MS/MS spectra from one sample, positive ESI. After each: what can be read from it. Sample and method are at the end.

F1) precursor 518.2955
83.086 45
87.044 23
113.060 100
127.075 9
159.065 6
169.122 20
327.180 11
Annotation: Ion formula probably C25H44NO10+. Confidence 0.70. tR 5.4 min.
Peak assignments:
  83.086: C6H11+
  87.044: C4H7O2+
  113.060: C6H9O2+
  127.075: C7H11O2+
  159.065: C7H11O4+
  169.122: C10H17O2+
  327.180: C17H27O6+ (loss of C8H17NO4)

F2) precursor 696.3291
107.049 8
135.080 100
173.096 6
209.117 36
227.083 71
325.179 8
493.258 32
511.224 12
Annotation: Likely formula C39H47ClO8 ([M+NH4]+, ion C39H51ClNO8+). Confidence 0.88. tR 5.2 min.
Ranked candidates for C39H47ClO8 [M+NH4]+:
  CC(C)(c1ccc(OCC(O)CO)cc1)c1ccc(OCC(O)COc2ccc(C(C)(C)c3ccc(OCC(O)CCl)cc3)cc2)cc1 (in silico) (0.21)
  something else (0.79)
Peak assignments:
  107.049: C7H7O+
  135.080: C9H11O+
  173.096: C12H13O+
  209.117: C12H17O3+
  227.083: C12H16ClO2+
  325.179: C21H25O3+
  511.224: C30H36ClO5+ (loss of C9H15NO3)

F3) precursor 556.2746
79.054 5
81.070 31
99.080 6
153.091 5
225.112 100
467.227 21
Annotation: Likely formula C27H38O11 ([M+NH4]+, ion C27H42NO11+). Class: Carboxylic acids and derivatives. Confidence 0.85. tR 5.4 min.
Ranked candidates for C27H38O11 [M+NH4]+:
  C=CC(=O)OCC(CC)(COCCC(=O)OCC(CC)(COC(=O)C=C)COC(=O)C=C)COC(=O)C=C (0.46)
  C=CC(=O)OCCC(=O)OCC(CC)(COCC(CC)(COC(=O)C=C)COC(=O)C=C)COC(=O)C=C (in silico) (0.04)
  something else (0.50)
Peak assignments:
  79.054: C6H7+
  81.070: C6H9+
  99.080: C6H11O+
  153.091: C9H13O2+
  225.112: C12H17O4+
  467.227: C24H35O9+ (loss of C3H7NO2)

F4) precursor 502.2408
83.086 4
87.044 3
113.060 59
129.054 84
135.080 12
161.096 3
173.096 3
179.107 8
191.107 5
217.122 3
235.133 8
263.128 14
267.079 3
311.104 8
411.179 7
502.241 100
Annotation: Ion formula probably C25H37NNaO8+. This ion alone may not settle the call. Confidence 0.84. tR 5.3 min.
Peak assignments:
  83.086: C6H11+
  87.044: C4H7O2+
  113.060: C6H9O2+
  129.054: C6H9O3+
  135.080: C9H11O+
  179.107: C11H15O2+
  191.107: C12H15O2+
  235.133: C14H19O3+
  263.128: C15H19O4+
  502.241: C25H37NNaO8+ (precursor)

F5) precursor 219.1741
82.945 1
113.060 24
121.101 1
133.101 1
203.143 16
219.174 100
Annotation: Ion formula C15H23O+; adduct and structure open. tR 5.2 min.

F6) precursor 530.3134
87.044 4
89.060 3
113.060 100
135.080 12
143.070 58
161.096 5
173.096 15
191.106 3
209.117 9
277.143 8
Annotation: Formula candidates: C27H48NO7S+ (score 0.81, explains 97%). If right, neutral C27H47NO7S, [M+H]+. If C27H48NO7S+: peaks explained: 277.143 C16H21O4+, 209.117 C12H17O3+, 173.096 C12H13O+, 161.096 C11H13O+, 143.070 C7H11O3+, 135.080 C9H11O+, 113.060 C6H9O2+. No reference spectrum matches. tR 5.5 min.

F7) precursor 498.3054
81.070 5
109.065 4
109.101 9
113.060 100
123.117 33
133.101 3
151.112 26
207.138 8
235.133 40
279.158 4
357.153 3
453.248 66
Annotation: Likely formula C26H40O8 ([M+NH4]+, ion C26H44NO8+). Confidence 0.75. tR 5.5 min.
Peak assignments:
  81.070: C6H9+
  109.065: C7H9O+
  109.101: C8H13+
  113.060: C6H9O2+
  123.117: C9H15+
  151.112: C10H15O+
  207.138: C13H19O2+
  235.133: C14H19O3+
  453.248: C24H37O8+ (loss of C2H7N)

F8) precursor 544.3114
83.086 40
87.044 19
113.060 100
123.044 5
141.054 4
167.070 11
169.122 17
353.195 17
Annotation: Formula candidates: C27H46NO10+ (score 0.82, explains 100%). If C27H46NO10+: main product ions: 353.195 C19H29O6+, 169.122 C10H17O2+, 167.070 C9H11O3+, 123.044 C7H7O2+, 113.060 C6H9O2+, 87.044 C4H7O2+, 83.086 C6H11+. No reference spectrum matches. tR 5.7 min.

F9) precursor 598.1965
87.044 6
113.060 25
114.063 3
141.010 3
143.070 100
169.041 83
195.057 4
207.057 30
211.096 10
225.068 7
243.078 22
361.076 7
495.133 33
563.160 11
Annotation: Mass differences fit H2O + NH3 to 563.160. By mass alone: 143.070 C7H11O3+, 113.060 C6H9O2+, 87.044 C4H7O2+. Formula: undetermined. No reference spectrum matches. tR 5.5 min.

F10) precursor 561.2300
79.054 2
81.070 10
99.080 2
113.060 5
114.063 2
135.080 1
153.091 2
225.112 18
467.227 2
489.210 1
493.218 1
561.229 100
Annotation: Ion formula probably C27H38NaO11+. Confidence 0.52. tR 5.4 min.
Peak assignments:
  79.054: C6H7+
  81.070: C6H9+
  99.080: C6H11O+
  113.060: C6H9O2+
  153.091: C9H13O2+
  225.112: C12H17O4+
  467.227: C24H35O9+ (loss of C3H3NaO2)
  561.229: C27H38NaO11+ (precursor)

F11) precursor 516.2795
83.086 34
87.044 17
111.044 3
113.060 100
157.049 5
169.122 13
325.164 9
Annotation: Formula candidates: C25H42NO10+ (score 0.86, explains 100%). If right, neutral C25H38O10, [M+NH4]+. If C25H42NO10+: assigned ions: 325.164 C17H25O6+, 169.122 C10H17O2+, 157.049 C7H9O4+, 113.060 C6H9O2+, 87.044 C4H7O2+, 83.086 C6H11+. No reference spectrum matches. tR 5.3 min.

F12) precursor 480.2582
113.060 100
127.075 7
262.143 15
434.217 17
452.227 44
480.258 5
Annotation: Ion formula probably C25H38NO8+. Confidence 0.86. tR 5.2 min.
Peak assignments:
  113.060: C6H9O2+
  127.075: C7H11O2+
  262.143: C15H20NO3+
  434.217: C23H32NO7+ (loss of C2H6O)
  452.227: C23H34NO8+ (loss of C2H4)
  480.258: C25H38NO8+ (precursor)

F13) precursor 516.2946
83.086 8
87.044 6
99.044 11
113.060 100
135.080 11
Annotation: Ion formula probably C29H42NO7+. Confidence 0.78. tR 5.4 min.
Peak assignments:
  83.086: C6H11+
  87.044: C4H7O2+
  99.044: C5H7O2+
  113.060: C6H9O2+
  135.080: C9H11O+

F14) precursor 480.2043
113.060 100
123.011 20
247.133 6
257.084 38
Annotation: Formula candidates: C24H34NO7S+ (score 0.82, explains 96%). If C24H34NO7S+: assigned ions: 257.084 C12H17O4S+, 247.133 C15H19O3+, 123.011 C3H7O3S+, 113.060 C6H9O2+. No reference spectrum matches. tR 5.4 min.

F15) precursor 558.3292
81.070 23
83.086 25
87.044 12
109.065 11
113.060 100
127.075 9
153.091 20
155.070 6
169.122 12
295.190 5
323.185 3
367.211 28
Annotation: Ion formula probably C28H48NO10+. Confidence 0.51. tR 5.7 min.
Peak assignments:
  81.070: C6H9+
  83.086: C6H11+
  87.044: C4H7O2+
  109.065: C7H9O+
  113.060: C6H9O2+
  127.075: C7H11O2+
  153.091: C9H13O2+
  155.070: C8H11O3+
  169.122: C10H17O2+
  295.190: C17H27O4+
  367.211: C20H31O6+ (loss of C8H17NO4)

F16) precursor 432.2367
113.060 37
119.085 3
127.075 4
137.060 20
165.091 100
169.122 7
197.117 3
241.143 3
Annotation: Ion formula probably C24H34NO6+. Confidence 0.86. tR 5.2 min.
Peak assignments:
  113.060: C6H9O2+
  127.075: C7H11O2+
  137.060: C8H9O2+
  165.091: C10H13O2+
  169.122: C10H17O2+

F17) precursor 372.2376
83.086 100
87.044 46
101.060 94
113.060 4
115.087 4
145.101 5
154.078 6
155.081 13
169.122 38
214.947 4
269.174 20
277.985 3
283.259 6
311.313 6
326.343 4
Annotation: Ion formula probably C19H34NO6+. Confidence 0.51. tR 5.6 min.
Peak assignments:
  83.086: C6H11+
  87.044: C4H7O2+
  101.060: C5H9O2+
  145.101: C11H13+
  169.122: C10H17O2+
  269.174: C15H25O4+ (loss of C4H9NO2)

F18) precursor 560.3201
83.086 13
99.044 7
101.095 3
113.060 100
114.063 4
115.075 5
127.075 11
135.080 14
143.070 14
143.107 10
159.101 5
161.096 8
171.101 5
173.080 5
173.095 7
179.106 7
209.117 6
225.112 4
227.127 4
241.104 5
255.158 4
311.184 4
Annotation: Ion formula probably C31H46NO8+. Confidence 0.58. tR 5.4 min.
Peak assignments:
  83.086: C6H11+
  99.044: C5H7O2+
  113.060: C6H9O2+
  115.075: C6H11O2+
  127.075: C7H11O2+
  135.080: C9H11O+
  143.070: C7H11O3+
  143.107: C8H15O2+
  159.101: C8H15O3+
  161.096: C11H13O+
  171.101: C9H15O3+
  173.080: C8H13O4+
  173.095: C12H13O+
  179.106: C11H15O2+
  209.117: C12H17O3+

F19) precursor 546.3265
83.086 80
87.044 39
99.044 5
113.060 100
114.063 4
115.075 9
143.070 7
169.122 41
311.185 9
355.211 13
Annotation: By mass alone: 143.070 C7H11O3+, 87.044 C4H7O2+, 83.086 C6H11+. Formula: undetermined. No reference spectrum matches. tR 5.7 min.

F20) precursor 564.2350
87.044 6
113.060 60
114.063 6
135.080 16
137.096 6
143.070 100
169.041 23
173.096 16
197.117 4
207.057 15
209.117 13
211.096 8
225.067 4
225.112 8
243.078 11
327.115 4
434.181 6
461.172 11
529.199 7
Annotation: Ion formula probably C29H39ClNO8+. Confidence 0.60. tR 5.3 min.
Peak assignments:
  87.044: C4H7O2+
  113.060: C6H9O2+
  135.080: C9H11O+
  137.096: C9H13O+
  143.070: C7H11O3+
  169.041: C9H10ClO+
  173.096: C12H13O+
  207.057: C12H12ClO+
  209.117: C12H17O3+
  211.096: C11H15O4+
  225.112: C12H17O4+
  243.078: C12H16ClO3+
  327.115: C20H20ClO2+
  434.181: C22H28NO8+ (loss of C7H11Cl)
  461.172: C25H30ClO6+ (loss of C4H9NO2)
  529.199: C29H34ClO7+ (loss of H2O + NH3)

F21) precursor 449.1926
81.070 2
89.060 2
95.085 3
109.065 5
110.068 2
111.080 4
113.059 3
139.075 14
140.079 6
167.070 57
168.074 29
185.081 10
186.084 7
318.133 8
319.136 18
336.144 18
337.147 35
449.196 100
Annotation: By mass alone: 111.080 C7H11O+, 109.065 C7H9O+. Formula: undetermined. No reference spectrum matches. tR 5.7 min.

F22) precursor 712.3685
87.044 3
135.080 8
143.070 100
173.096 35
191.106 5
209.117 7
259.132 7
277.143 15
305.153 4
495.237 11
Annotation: Formula candidates: C39H54NO11+ (score 0.50, explains 100%). If C39H54NO11+: fragment formulas: 495.237 C29H35O7+, 277.143 C16H21O4+, 259.132 C16H19O3+, 209.117 C12H17O3+, 191.106 C12H15O2+, 173.096 C12H13O+, 143.070 C7H11O3+, 135.080 C9H11O+. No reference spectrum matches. tR 5.7 min.

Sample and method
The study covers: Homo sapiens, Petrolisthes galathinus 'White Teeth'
Instrument: Q Exactive
Extract: methanol-water (1:1)
Method: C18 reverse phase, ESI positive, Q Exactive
Dataset: phase2 1000 teeth
